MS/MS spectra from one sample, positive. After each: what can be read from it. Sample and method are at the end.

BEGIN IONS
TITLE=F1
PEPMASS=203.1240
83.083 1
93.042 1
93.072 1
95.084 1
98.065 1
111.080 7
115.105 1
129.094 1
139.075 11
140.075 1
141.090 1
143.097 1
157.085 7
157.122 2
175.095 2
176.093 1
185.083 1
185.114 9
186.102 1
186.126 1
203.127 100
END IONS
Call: Neutral losses: H2O to 185.114, C2H4 to 175.095, CH2O2 to 157.122, C2H6O to 157.085. Elutes at 238 s.

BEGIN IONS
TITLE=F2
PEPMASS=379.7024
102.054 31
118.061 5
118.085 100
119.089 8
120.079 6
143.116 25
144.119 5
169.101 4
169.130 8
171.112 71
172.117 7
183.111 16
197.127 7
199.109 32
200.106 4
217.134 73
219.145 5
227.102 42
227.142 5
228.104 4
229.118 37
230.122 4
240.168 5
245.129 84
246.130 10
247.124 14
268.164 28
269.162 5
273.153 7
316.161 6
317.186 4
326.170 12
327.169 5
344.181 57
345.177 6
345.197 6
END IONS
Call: Fragments with one fitting formula: 118.085 C5H12NO2+, 102.054 C4H8NO2+. Elutes at 199 s.

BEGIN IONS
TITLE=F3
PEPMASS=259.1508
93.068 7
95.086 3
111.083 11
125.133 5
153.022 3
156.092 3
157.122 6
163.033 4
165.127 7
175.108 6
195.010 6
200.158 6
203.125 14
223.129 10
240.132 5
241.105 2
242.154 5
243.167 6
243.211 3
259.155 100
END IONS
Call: Fragments with one fitting formula: 95.086 C7H11+. Elutes at 225 s.

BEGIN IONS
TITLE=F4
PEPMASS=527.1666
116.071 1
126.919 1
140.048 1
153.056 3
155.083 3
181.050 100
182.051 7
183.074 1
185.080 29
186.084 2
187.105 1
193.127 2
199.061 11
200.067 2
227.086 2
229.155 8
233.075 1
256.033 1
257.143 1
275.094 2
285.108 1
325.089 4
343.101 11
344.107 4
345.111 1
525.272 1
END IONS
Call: [M+H]+ of C24H30O13; a weak lead is COc1cc(C(=O)OCC2OC(Oc3cc(OC)c(OC)c(OC)c3)C(O)C(O)C2O)cc(OC)c1O or something close to it. Likely class: Tannins. Elutes at 206 s.
Chance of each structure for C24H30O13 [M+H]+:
COc1cc(C(=O)OCC2OC(Oc3cc(OC)c(OC)c(OC)c3)C(O)C(O)C2O)cc(OC)c1O 12%
COc1cc(OC)c(OC2OC(COC(=O)c3cc(OC)c(O)c(OC)c3)C(O)C(O)C2O)c(OC)c1 (in silico) 4%
not listed 84%
Peak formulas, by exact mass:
343.101 C15H19O9+
199.061 C9H11O5+
185.080 C9H13O4+
181.050 C9H9O4+

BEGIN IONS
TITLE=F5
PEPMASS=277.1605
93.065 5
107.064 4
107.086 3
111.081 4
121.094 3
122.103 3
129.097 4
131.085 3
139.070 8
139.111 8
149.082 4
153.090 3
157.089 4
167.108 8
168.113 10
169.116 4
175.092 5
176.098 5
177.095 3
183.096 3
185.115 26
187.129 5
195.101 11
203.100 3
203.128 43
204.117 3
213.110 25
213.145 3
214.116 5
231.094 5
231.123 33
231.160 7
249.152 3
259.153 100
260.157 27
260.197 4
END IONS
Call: Neutral losses: H2O to 259.153, C2H6O to 231.123. Ranked ion formulas (unconfirmed): C13H25O6+ (score 0.83, explains 54%). Top candidate: [M+H]+ of C13H24O6. If C13H25O6+: fragments: 259.153 C13H23O5+, 231.160 C12H23O4+, 231.123 C11H19O5+, 203.128 C10H19O4+, 195.101 C11H15O3+, 167.108 C10H15O2+, 149.082 C6H13O4+, 139.111 C9H15O+, 111.081 C7H11O+. Elutes at 226 s.

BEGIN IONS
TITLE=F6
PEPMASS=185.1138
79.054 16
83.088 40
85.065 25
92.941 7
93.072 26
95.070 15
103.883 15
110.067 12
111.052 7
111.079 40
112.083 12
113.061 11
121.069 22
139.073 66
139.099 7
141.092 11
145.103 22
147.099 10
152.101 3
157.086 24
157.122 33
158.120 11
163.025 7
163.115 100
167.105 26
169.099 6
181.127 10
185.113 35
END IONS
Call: Best ion formula, uncertain: C10H17O3+. Another ion of the same compound would help confirm this. Much of the strong signal is not assigned to this ion. Elutes at 240 s.

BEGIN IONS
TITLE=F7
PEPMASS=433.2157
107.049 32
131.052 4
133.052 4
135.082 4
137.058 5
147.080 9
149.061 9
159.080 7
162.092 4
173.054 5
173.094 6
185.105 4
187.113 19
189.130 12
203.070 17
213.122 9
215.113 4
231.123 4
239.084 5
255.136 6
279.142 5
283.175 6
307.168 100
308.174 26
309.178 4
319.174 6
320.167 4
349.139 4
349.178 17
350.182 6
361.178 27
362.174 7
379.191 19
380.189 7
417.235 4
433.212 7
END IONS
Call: Neutral losses: 3 H2O to 379.191. Ranked ion formulas (unconfirmed): C19H33N2O9+ (score 0.29, explains 92%). Elutes at 226 s.

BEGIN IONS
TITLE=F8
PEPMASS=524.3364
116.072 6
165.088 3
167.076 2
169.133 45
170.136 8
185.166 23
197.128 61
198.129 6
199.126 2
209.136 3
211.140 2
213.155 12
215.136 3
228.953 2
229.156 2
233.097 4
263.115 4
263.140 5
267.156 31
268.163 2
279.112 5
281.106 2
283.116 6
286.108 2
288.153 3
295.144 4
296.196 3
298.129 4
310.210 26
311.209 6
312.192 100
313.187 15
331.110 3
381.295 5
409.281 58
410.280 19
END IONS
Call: [M+H]+ of C26H45N5O6; a weak lead is CC(C)CC(NC(=O)C(N)C(C)C)C(=O)N1CCCC1C(=O)NC(C(=O)N1CCCC1C(=O)O)C(C)C or something close to it. Elutes at 186 s.
Chance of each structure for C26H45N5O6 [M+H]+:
CC(C)CC(NC(=O)C(N)C(C)C)C(=O)N1CCCC1C(=O)NC(C(=O)N1CCCC1C(=O)O)C(C)C 45%
CCC(C)C(NC(=O)C(N)C(C)C)C(=O)N1CCCC1C(=O)NC(C(=O)N1CCCC1C(=O)O)C(C)C (in silico) 5%
not listed 50%
Peak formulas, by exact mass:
409.281 C21H37N4O4+
313.187 C14H25N4O4+
311.209 C15H27N4O3+
283.116 C14H19O6+
267.156 C10H23N2O6+
263.140 C14H19N2O3+
198.129 C14H16N+
197.128 C10H17N2O2+
185.166 C10H21N2O+
169.133 C9H17N2O+
116.072 C5H10NO2+

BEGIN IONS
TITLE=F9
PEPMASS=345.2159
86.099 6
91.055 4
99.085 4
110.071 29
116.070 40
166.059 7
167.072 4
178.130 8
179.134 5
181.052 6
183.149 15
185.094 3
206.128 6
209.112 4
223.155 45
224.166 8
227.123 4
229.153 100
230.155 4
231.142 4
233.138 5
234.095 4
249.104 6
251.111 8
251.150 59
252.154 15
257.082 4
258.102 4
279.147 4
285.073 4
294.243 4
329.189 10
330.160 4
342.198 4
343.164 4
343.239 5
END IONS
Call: Fragments with one fitting formula: 116.070 C5H10NO2+. Ranked ion formulas (unconfirmed): C20H29N2O3+ (score 0.29, explains 60%). Elutes at 202 s.

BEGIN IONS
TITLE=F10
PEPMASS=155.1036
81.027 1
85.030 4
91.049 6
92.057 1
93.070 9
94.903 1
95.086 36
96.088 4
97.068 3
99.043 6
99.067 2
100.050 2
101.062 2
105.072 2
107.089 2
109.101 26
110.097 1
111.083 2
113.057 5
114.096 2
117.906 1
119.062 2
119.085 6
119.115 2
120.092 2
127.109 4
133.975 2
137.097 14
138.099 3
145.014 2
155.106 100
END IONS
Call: Neutral losses: C3H6 to 113.057, CH2O2 to 109.101, C4H8 to 99.043. Elutes at 220 s.

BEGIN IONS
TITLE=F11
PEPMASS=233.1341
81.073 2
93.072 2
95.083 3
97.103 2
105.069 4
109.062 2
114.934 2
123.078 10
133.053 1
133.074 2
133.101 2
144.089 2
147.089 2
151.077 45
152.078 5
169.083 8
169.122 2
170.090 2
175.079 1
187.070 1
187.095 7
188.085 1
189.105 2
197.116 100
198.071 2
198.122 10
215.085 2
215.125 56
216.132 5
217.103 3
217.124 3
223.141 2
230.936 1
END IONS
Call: Neutral losses: H2O to 215.125, 2 H2O to 197.116. Elutes at 191 s.

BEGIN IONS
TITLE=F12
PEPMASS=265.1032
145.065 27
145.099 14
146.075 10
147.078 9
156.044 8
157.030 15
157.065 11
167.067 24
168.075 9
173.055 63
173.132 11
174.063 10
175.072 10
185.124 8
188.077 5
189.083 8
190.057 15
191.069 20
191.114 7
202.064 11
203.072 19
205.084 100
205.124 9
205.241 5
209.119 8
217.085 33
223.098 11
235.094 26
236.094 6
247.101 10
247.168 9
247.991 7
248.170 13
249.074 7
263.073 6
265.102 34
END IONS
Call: The ion is C14H17O5+. A better scan would help confirm this. Elutes at 228 s.
Peak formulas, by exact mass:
249.074 C13H13O5+ (CH4 lost)
223.098 C12H15O4+ (C2H2O lost)
217.085 C13H13O3+ (CH4O2 lost)
209.119 C12H17O3+ (C2O2 lost)
205.084 C12H13O3+ (C2H4O2 lost)
203.072 C12H11O3+ (C2H6O2 lost)
191.069 C11H11O3+ (C3H6O2 lost)
157.065 C11H9O+
145.065 C10H9O+

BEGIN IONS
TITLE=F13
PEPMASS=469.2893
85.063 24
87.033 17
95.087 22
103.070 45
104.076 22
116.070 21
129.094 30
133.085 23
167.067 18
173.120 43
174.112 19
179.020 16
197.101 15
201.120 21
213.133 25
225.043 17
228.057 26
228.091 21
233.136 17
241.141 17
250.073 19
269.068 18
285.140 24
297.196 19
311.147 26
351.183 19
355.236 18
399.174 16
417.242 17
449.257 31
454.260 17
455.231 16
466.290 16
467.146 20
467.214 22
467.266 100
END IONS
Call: Fragments with one fitting formula: 116.070 C5H10NO2+, 95.087 C7H11+. Elutes at 228 s.

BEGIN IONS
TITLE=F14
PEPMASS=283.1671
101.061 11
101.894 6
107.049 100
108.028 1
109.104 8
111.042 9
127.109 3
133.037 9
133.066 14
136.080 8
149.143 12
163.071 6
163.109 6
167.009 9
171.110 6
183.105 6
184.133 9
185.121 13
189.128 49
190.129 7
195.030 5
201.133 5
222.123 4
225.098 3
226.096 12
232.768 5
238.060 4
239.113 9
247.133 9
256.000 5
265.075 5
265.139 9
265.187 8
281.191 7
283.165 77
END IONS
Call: Ranked ion formulas (unconfirmed): C19H23O2+ (score 0.44, explains 34%). Elutes at 227 s.

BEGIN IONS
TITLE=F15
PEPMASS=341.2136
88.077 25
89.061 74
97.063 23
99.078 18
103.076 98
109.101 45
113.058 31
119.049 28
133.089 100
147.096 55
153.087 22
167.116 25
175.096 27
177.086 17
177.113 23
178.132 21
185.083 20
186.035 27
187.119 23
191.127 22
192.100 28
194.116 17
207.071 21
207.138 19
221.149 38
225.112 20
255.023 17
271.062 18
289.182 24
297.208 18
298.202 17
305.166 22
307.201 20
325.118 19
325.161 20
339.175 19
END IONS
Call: Fragments with one fitting formula: 89.061 C4H9O2+, 88.077 C4H10NO+. Elutes at 238 s.

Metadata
Organism or sample type: Mus musculus
Instrument: maXis
Preparation in this study: Mouse samples and SA113 culture extracts (EtOAc/CHCl3 or MeOH) analysed by LC-MS on a maXis qTOF instrument.
Run details: group: G1
Dataset: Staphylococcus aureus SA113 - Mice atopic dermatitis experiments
Tags: atopic dermatitis, Staphylococcus aureus
